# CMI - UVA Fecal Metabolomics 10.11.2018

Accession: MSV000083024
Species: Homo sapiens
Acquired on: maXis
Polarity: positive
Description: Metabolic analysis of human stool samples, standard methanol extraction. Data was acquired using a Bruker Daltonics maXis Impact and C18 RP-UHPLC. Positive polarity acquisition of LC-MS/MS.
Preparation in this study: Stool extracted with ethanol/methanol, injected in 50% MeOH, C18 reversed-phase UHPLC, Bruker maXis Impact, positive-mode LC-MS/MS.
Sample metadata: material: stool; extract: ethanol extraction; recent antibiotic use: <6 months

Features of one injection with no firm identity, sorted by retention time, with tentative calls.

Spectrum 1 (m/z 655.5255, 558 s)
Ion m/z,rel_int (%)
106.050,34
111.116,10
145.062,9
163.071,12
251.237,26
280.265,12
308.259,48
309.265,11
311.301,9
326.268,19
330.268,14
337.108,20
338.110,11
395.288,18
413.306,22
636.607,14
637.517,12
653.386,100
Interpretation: The ion is C37H71N2O7+.

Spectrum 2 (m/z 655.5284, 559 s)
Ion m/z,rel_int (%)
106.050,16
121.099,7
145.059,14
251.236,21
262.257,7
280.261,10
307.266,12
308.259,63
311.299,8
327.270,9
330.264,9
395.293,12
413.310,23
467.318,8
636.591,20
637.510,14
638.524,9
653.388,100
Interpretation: Best ion formula, uncertain: C37H71N2O7+. A better scan would help confirm this.

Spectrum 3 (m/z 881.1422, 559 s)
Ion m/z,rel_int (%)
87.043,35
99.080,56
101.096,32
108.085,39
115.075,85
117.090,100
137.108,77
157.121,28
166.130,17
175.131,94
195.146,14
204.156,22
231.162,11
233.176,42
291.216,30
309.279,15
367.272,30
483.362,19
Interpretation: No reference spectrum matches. No confident formula. Low-mass fragments fit 137.108 C8H13N2+, 115.075 C6H11O2+, 99.080 C6H11O+.

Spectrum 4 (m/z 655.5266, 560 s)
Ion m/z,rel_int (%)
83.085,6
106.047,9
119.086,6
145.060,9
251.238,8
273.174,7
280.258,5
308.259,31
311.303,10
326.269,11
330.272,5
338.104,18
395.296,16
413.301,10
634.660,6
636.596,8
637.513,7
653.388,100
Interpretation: Best ion formula, uncertain: C37H71N2O7+. Some main peaks are unassigned, so the spectrum may be mixed.

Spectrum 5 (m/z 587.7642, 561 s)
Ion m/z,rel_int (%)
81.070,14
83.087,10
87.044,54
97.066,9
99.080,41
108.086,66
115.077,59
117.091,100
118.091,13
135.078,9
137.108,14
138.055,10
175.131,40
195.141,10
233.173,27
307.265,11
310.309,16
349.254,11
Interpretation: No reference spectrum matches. No confident formula. Low-mass fragments fit 117.091 C6H13O2+, 99.080 C6H11O+, 87.044 C4H7O2+.

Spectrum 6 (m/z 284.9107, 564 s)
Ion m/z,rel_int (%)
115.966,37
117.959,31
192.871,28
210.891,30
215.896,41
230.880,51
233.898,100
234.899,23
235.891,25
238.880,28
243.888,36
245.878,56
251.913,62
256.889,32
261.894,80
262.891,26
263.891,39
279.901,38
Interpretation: Reads as inorganic or metal-containing ion. Estimated probability 0.65.

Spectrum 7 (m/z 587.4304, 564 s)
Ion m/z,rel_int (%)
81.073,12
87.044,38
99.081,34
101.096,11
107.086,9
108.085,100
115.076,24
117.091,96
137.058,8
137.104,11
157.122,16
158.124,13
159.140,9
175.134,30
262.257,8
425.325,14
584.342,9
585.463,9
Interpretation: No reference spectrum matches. No confident formula. Low-mass fragments fit 117.091 C6H13O2+, 99.081 C6H11O+, 87.044 C4H7O2+.

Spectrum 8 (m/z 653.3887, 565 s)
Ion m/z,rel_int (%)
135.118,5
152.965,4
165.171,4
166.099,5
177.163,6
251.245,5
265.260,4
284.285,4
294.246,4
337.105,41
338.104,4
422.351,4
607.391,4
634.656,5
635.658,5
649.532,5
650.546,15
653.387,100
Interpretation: Best ion formula, uncertain: C35H57O11+. A better scan would help confirm this.

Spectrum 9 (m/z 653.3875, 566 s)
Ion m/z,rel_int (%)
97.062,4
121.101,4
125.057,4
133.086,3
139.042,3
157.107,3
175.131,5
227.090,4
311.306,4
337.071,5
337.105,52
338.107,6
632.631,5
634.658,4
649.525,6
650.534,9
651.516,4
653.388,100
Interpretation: Best ion formula, uncertain: C35H57O11+. A better scan would help confirm this.

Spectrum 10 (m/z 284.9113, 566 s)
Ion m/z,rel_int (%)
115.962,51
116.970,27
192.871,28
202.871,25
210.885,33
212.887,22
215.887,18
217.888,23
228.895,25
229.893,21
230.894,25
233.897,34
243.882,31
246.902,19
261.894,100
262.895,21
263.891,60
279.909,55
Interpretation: Reads as inorganic or metal-containing ion. Estimated probability 0.65.

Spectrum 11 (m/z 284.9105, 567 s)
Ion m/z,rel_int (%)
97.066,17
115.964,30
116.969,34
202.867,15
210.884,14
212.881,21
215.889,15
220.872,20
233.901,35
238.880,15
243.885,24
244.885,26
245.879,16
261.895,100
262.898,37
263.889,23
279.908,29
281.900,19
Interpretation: Reads as inorganic or metal-containing ion. Estimated probability 0.65.

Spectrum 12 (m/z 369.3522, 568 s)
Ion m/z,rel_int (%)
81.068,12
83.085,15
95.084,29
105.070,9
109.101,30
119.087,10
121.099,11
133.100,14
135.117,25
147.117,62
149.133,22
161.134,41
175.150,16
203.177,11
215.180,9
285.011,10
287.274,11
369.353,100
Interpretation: Tentatively 5-beta-cholestan-3-beta,6-beta-diol, CC(C)CCCC(C)C1CCC2C3CC(O)C4CC(O)CCC4(C)C3CCC12C or a related isomer (C27H48O2, [M+H-2H2O]+). Estimated probability 0.61.
Structure candidates, most likely first: 0.14 Cholestan-3-One, CC(C)CCCC(C)C1CCC2C3CCC4CC(=O)CCC4(C)C3CCC12C as [M+H-H2O]+; 0.05 5-beta-cholestan-3-beta,6-beta-diol, CC(C)CCCC(C)C1CCC2C3CC(O)C4CC(O)CCC4(C)C3CCC12C as [M+H-2H2O]+; 0.05 CC(C)CCCC(C)C1CCC2C3CCC4CC(O)CC(O)C4(C)C3CCC12C as [M+H-2H2O]+; 0.03 5alpha-Hydroxycholesterol, CC(C)CCCC(C)C1CCC2C3CCC4(O)CC(O)CCC4(C)C3CCC12C as [M+H-2H2O]+; 0.03 5beta-cholestane-3alpha,7alpha-diol, CC(C)CCCC(C)C1CCC2C3C(O)CC4CC(O)CCC4(C)C3CCC12C as [M+H-2H2O]+; 0.70 something else

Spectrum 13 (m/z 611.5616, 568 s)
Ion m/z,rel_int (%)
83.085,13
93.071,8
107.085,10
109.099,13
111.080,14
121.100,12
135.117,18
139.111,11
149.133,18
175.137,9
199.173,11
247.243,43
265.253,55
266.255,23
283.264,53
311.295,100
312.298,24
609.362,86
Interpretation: Best ion formula, uncertain: C38H75O5+. This ion alone may not settle the call.

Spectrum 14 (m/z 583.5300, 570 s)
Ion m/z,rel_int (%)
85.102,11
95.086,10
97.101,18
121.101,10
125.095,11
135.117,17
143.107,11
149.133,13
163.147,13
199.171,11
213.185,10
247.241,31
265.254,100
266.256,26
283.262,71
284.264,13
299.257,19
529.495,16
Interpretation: Likely formula C36H70O5 ([M+H]+, ion C36H71O5+). Estimated probability 0.94.
Structure candidates for C36H70O5 [M+H]+, most likely first: 0.13 12-(12-hydroxyoctadecanoyloxy)octadecanoic acid, CCCCCCC(O)CCCCCCCCCCC(=O)OC(CCCCCC)CCCCCCCCCCC(=O)O; 0.06 12-(7-hydroxyoctadecanoyloxy)octadecanoic acid, CCCCCCCCCCCC(O)CCCCCC(=O)OC(CCCCCC)CCCCCCCCCCC(=O)O; 0.81 something else

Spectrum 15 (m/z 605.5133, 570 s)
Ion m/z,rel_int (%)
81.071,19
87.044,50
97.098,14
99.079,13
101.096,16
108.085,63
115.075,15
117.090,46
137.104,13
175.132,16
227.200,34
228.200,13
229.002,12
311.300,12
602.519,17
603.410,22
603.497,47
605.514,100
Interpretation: Best ion formula, uncertain: C36H70NaO5+. This ion alone may not settle the call.

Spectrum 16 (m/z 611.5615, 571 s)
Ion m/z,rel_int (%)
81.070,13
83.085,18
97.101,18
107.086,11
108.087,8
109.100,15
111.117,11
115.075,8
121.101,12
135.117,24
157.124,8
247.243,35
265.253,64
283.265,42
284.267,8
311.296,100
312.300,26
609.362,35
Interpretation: The ion is C38H75O5+. This ion alone may not settle the call.

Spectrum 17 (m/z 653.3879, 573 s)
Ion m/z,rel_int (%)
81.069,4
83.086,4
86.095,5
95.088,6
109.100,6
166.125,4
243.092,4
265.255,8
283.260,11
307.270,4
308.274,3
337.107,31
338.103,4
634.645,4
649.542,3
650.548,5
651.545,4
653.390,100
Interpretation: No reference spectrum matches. No confident formula.

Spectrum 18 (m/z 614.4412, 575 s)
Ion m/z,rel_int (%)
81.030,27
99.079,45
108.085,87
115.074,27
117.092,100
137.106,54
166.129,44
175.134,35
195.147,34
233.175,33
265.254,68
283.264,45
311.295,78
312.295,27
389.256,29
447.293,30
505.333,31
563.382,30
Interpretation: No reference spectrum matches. No confident formula.

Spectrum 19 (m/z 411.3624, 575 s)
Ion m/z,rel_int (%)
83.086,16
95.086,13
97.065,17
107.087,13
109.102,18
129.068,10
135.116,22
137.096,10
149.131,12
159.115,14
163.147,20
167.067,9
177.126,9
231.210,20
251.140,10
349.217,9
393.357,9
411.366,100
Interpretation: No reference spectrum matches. No confident formula. Low-mass fragments fit 137.096 C9H13O+, 135.116 C10H15+, 95.086 C7H11+.

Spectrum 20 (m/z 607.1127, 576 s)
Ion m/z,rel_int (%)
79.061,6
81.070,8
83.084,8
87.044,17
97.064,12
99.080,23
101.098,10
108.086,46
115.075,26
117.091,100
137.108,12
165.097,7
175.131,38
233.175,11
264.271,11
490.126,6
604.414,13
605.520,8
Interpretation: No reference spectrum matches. No confident formula. Low-mass fragments fit 117.091 C6H13O2+, 99.080 C6H11O+, 87.044 C4H7O2+.

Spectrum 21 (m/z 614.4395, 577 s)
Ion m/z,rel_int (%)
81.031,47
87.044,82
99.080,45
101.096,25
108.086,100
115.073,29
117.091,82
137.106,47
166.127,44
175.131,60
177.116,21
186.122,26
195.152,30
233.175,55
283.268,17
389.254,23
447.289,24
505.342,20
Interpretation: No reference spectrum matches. No confident formula. Low-mass fragments fit 117.091 C6H13O2+, 99.080 C6H11O+, 87.044 C4H7O2+.

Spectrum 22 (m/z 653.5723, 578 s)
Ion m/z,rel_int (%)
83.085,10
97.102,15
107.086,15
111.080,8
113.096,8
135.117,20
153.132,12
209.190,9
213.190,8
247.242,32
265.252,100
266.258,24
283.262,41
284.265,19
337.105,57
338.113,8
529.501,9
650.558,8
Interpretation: Best ion formula, uncertain: C40H77O6+. Estimated probability 0.86.

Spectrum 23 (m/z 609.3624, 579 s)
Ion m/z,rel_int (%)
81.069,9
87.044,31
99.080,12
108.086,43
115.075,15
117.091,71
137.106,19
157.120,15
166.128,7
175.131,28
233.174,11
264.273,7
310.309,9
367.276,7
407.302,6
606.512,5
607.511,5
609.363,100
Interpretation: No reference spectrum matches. No confident formula. Low-mass fragments fit 117.091 C6H13O2+, 87.044 C4H7O2+.

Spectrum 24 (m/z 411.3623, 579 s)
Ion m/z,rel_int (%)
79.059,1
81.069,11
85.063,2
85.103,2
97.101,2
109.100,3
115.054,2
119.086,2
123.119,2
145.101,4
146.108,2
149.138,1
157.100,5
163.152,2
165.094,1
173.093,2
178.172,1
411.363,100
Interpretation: Best ion formula, uncertain: C29H47O+. Class: Steroids and steroid derivatives. Estimated probability 0.82.

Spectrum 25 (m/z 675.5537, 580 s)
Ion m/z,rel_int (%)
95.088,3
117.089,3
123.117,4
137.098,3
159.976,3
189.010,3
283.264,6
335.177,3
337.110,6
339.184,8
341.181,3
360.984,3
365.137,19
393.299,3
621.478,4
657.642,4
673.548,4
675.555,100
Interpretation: Best ion formula, uncertain: C40H76NaO6+. This ion alone may not settle the call.
